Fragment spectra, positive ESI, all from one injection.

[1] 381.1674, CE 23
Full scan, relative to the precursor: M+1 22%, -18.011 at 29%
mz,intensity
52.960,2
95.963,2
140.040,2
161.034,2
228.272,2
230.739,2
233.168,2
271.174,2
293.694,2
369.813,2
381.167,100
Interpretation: Best ion formula, uncertain: C21H26NaO5+. This ion alone may not settle the call. Elutes at 27.8 min.

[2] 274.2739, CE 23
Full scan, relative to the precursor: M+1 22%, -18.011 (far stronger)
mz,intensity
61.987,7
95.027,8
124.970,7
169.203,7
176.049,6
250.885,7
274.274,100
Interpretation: Best ion formula, uncertain: C16H36NO2+. This scan alone may not settle the call. Elutes at 27.8 min.

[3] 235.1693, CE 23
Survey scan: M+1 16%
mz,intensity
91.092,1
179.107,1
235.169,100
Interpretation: Ion formula C15H23O2+; adduct and structure open. This scan alone may not settle the call. Confidence 0.96. Elutes at 27.8 min.
Peak formulas, by exact mass: 179.107: C11H15O2+ (C4H8 lost); 235.169: C15H23O2+ (precursor)

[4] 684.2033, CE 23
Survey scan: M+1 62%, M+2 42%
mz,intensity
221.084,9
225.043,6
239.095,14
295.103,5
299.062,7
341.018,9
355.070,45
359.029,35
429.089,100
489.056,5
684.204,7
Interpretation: Likely siloxane background ion. Confidence 0.95. Elutes at 27.9 min.

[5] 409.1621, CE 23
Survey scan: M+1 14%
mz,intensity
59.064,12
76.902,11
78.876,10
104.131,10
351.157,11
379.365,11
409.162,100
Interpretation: Best ion formula, uncertain: C22H26NaO6+. This ion alone may not settle the call. Elutes at 27.9 min.

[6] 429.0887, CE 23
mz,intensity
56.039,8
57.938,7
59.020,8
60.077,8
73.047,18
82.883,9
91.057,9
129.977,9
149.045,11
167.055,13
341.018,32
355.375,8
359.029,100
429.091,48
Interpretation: Likely siloxane background ion. Confidence 0.95. The spectrum may be mixed. Elutes at 27.9 min.

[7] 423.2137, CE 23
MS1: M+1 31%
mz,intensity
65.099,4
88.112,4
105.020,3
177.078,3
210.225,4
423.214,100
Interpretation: Best ion formula, uncertain: C24H32NaO5+. This ion alone may not settle the call. Elutes at 27.9 min.

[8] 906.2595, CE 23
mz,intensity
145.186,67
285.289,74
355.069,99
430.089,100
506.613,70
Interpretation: Likely siloxane background ion. This scan alone may not settle the call. Confidence 0.93. Elutes at 27.9 min.

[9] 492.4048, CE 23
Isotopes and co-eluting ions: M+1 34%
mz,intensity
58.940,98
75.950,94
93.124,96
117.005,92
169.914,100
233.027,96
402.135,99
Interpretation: Best ion formula, uncertain: C30H54NO4+. This scan alone may not settle the call. Some main peaks are unassigned, so the spectrum may be mixed. Elutes at 27.9 min.

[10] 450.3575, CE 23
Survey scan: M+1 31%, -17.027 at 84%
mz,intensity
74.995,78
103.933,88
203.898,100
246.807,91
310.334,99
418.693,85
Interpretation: Best ion formula, uncertain: C27H48NO4+. This scan alone may not settle the call. Some main peaks are unassigned, so the spectrum may be mixed. Elutes at 27.9 min.

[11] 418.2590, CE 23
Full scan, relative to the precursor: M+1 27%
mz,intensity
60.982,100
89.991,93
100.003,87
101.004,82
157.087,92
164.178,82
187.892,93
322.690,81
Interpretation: Best ion formula, uncertain: C24H36NO5+. This scan alone may not settle the call. Some main peaks are unassigned, so the spectrum may be mixed. Elutes at 27.9 min.

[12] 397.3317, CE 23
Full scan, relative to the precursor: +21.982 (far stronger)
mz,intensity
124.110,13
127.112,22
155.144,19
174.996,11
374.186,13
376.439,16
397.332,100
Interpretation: Best ion formula, uncertain: C24H45O4+. This scan alone may not settle the call. Elutes at 27.9 min.

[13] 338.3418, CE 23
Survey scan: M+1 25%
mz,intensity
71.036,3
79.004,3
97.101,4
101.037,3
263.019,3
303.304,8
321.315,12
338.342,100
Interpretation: Likely formula C22H43NO ([M+H]+, ion C22H44NO+). Confidence 0.74. Elutes at 27.9 min.
Peak formulas, by exact mass: 97.101: C7H13+; 303.304: C22H39+ (H2O + NH3 lost); 321.315: C22H41O+ (NH3 lost); 338.342: C22H44NO+ (precursor)

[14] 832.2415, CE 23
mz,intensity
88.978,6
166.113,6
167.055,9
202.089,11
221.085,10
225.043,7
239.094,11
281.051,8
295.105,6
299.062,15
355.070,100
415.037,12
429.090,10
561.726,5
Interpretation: Likely siloxane background ion. Confidence 0.95. Elutes at 27.9 min.

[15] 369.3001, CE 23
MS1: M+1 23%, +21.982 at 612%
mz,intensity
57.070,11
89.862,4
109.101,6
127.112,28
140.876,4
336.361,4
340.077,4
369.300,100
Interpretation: Best ion formula, uncertain: C22H41O4+. Confidence 0.71. Elutes at 27.9 min.
Peak formulas, by exact mass: 57.070: C4H9+; 109.101: C8H13+; 127.112: C8H15O+; 369.300: C22H41O4+ (precursor)

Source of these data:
Organism: Homo sapiens
MS platform: Thermo Orbitrap Exploris 240
Study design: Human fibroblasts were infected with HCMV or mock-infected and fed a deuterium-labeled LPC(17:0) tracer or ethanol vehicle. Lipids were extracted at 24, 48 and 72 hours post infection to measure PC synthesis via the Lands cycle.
Treatment: HCMV infection (TB40/E-GFP)
Time: 48 hours post infection
Material: cultured fibroblast cells
Strain: HFF-hTERT fibroblasts
Run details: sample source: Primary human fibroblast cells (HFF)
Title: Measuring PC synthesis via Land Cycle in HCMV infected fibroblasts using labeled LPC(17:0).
